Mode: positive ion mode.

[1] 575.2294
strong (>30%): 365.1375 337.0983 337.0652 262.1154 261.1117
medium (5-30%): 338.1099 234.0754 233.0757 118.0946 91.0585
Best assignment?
Best ion formula, uncertain: C31H36NaO9+. A better scan would help confirm this. (p = 0.70). Observed at 531 s.
Peaks:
- 337.0652 = C17H14NaO6+

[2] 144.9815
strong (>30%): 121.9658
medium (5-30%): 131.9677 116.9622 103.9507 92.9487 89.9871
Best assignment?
Reads as inorganic or metal-containing ion. (p = 0.80). Observed at 530 s.

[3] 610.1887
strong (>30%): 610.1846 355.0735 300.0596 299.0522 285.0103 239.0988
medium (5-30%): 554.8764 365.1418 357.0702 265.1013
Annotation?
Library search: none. Formula candidates: C31H32NO12+, score 0.10. Observed at 527 s.

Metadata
MS platform: maXis
This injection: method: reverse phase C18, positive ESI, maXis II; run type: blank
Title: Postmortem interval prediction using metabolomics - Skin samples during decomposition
